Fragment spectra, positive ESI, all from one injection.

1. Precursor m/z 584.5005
584.501	100	precursor
217.123	2	C14H17O2+
568.508	1
259.207	1	C18H27O+
408.349	1
Best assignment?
Tentative composition C36H67NNaO3+. Another ion of the same compound would help confirm this. Elutes at 664 s.

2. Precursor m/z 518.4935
262.252	100	C18H32N+
93.071	39	C7H9+
81.057	38
96.081	37	C6H10N+
89.060	37
67.053	37
280.261	32
79.053	30
263.255	29
97.101	29	C7H13+
57.070	27	C4H9+
122.095	21
99.117	19	C7H15+
82.066	18
71.086	16	C5H11+
309.333	16
235.227	12
250.255	12
Annotation?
Ion C34H64NO2+, likely [M+H-H2O]+ of C34H65NO3; structure open. Elutes at 658 s.

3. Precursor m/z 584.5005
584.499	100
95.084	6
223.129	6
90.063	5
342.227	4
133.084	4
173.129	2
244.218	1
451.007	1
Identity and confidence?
Tentative composition C36H67NNaO3+. Another ion of the same compound would help confirm this. Elutes at 666 s.

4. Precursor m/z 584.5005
584.503	100	precursor
318.277	43	C19H37NNaO+
138.048	41
120.042	29	C5H7NNaO+
216.172	26	C13H23NNa+
251.183	25
327.242	15
108.042	10	C4H7NNaO+
319.282	10
What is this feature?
Tentative composition C36H67NNaO3+. Another ion of the same compound would help confirm this. Elutes at 665 s.

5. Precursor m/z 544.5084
81.070	100	C6H9+
55.053	78	C4H7+
173.132	68	C13H17+
105.069	59
57.070	51	C4H9+
131.086	46	C10H11+
148.110	41
82.074	38
82.064	35
119.085	34	C9H11+
124.118	33
69.069	33	C5H9+
134.097	31
94.063	27
109.101	26	C8H13+
116.105	25
95.084	23
69.032	22
Best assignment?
Tentative composition C36H66NO2+. A better scan would help confirm this. Elutes at 665 s.

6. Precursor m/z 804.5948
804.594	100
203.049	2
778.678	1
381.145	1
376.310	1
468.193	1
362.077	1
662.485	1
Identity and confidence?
Tentative composition C45H83NNaO9+. Another ion of the same compound would help confirm this. Elutes at 668 s.

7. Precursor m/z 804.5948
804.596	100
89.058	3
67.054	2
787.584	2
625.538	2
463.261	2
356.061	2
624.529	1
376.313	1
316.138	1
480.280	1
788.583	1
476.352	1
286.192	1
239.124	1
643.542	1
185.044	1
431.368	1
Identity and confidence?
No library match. Formula: undetermined. Precursor loses C6H12O6 to 624.529. Small ions: 67.054 C5H7+. Elutes at 666 s.

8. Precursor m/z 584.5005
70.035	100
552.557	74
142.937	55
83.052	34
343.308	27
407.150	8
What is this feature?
Tentative composition C36H67NNaO3+. Another ion of the same compound would help confirm this. Some main peaks are unassigned, so the spectrum may be mixed. Elutes at 665 s.

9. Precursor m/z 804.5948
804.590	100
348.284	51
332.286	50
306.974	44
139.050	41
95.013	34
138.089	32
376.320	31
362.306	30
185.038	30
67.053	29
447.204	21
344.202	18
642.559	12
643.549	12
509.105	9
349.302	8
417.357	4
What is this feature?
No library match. Formula: undetermined. Small ions: 139.050 C6H7N2O2+, 95.013 C5H3O2+, 67.053 C5H7+. Elutes at 654 s.

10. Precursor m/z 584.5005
584.498	100	precursor
274.218	17	C18H28NO+
138.053	15
89.059	12
187.108	10
212.114	9
81.069	8	C6H9+
219.159	8
71.085	8	C5H11+
318.279	8	C21H36NO+
263.143	5
567.496	4	C36H66NNaO2+•
567.595	3
303.252	2
Identity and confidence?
Tentatively the lipid Cer 36:3;O2 (C36H67NO3, [M+Na]+). Another ion of the same compound would help confirm this. Elutes at 663 s.

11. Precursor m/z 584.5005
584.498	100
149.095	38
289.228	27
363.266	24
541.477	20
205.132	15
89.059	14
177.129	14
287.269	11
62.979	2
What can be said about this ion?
Tentative composition C36H67NNaO3+. Another ion of the same compound would help confirm this. Elutes at 668 s.

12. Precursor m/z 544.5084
60.044	100	C2H6NO+
257.225	93	C19H29+
274.253	76	C19H32N+
270.277	70
292.261	70
81.069	62	C6H9+
275.238	53	C19H31O+
544.510	53	precursor
258.229	37
271.282	36
105.071	33	C8H9+
275.253	32
366.335	29	C23H44NO2+
159.116	27	C12H15+
293.266	23
179.176	21
121.100	20	C9H13+
215.180	19	C16H23+
Best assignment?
Tentative composition C36H66NO2+. Elutes at 664 s.

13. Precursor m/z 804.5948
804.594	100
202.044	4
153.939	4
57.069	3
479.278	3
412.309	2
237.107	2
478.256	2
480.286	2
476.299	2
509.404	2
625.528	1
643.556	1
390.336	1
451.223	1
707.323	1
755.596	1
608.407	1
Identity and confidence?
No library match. Formula: undetermined. Small ions: 57.069 C4H9+. Elutes at 668 s.

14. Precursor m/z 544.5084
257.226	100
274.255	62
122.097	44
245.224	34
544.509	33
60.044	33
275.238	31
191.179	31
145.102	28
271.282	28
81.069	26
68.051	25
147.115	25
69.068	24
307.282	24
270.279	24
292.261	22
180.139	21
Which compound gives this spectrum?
Tentative composition C36H66NO2+. A better scan would help confirm this. Elutes at 665 s.

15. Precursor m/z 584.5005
584.499	100	precursor
57.069	48	C4H9+
152.067	41	C6H11NNaO2+
89.057	35
205.140	29
95.033	23
138.049	22
193.103	20
93.070	19	C7H9+
487.352	12
283.269	12
219.098	11	C11H16NaO3+
Identity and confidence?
Tentatively the lipid Cer 36:3;O2 (C36H67NO3, [M+Na]+). Another ion of the same compound would help confirm this. Elutes at 669 s.

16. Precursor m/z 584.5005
584.502	100	precursor
133.101	29	C10H13+
134.097	19	C9H12N+
300.287	11
89.056	9
167.104	6	C8H16NaO2+
Identity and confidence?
Tentative composition C36H67NNaO3+. Another ion of the same compound would help confirm this. Elutes at 666 s.

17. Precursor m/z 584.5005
584.502	100	precursor
97.100	54	C7H13+
171.116	42	C13H15+
133.084	27
124.120	23
145.098	23
81.071	14
66.008	14
244.169	9	C16H22NO+
330.163	4
What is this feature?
Tentative composition C36H67NNaO3+. Another ion of the same compound would help confirm this. Elutes at 667 s.

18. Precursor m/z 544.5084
81.069	100	C6H9+
95.084	65
93.069	53	C7H9+
67.055	43	C5H7+
274.253	41	C19H32N+
173.133	41	C13H17+
145.100	40	C11H13+
60.045	39
159.116	38	C12H15+
69.070	34	C5H9+
88.073	29
105.068	28
133.102	24	C10H13+
91.055	23	C7H7+
131.085	22	C10H11+
109.099	21
270.279	20	C17H36NO+
79.054	18	C6H7+
Which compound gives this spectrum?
Tentative composition C36H66NO2+. A better scan would help confirm this. Elutes at 664 s.

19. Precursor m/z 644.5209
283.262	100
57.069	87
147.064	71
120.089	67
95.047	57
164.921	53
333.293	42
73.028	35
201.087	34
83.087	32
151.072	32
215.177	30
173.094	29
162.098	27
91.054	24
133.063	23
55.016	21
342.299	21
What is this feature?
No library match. Formula: undetermined. Small ions: 91.054 C7H7+, 73.028 C3H5O2+, 57.069 C4H9+. Elutes at 652 s.

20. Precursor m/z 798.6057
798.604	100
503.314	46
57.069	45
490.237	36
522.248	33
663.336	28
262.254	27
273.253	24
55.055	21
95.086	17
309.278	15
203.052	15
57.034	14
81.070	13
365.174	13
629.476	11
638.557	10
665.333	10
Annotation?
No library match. Formula: undetermined. Small ions: 95.086 C7H11+, 81.070 C6H9+, 55.055 C4H7+. Elutes at 653 s.

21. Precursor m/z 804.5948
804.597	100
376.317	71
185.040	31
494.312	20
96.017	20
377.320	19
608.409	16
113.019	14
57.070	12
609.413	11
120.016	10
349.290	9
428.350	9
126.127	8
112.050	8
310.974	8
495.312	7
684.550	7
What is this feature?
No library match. Formula: undetermined. Small ions: 126.127 C8H16N+, 112.050 C4H6N3O+, 57.070 C4H9+. Elutes at 661 s.

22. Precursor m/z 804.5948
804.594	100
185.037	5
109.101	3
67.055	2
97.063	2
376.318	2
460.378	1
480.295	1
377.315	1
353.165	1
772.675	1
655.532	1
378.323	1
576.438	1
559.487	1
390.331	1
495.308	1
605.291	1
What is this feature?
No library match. Formula: undetermined. Small ions: 109.101 C8H13+, 67.055 C5H7+. Elutes at 667 s.

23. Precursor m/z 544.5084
81.069	100	C6H9+
60.045	49
105.070	47	C8H9+
55.055	44	C4H7+
95.086	40	C7H11+
57.069	40	C4H9+
79.054	28	C6H7+
67.053	25
108.081	23
147.115	23
88.073	18
119.084	18
131.086	16	C10H11+
91.053	16
93.069	16
133.102	14	C10H13+
56.049	14
80.050	12
Best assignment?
Tentative composition C36H66NO2+. A better scan would help confirm this. Elutes at 664 s.

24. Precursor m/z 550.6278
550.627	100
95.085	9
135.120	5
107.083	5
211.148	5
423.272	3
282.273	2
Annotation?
Tentative composition C38H80N+. Elutes at 659 s.

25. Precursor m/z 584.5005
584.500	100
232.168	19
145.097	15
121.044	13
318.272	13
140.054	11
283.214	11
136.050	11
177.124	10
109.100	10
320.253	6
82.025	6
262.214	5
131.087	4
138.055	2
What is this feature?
Tentative composition C36H67NNaO3+. Another ion of the same compound would help confirm this. Elutes at 662 s.

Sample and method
Source: Tunicata
Mass spectrometer: 6545 Q-TOF LC/MS
Study design: Tunicates (mainly Didemnum and Lissoclinum) were collected in 2018 and extracted for LC-MS/MS natural product profiling. The runs are specimen extracts, fractions and blanks.
Preparation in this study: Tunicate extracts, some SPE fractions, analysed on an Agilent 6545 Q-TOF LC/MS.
Material: tunicate
Method: Agilent 6545 Q-TOF LC/MS
Data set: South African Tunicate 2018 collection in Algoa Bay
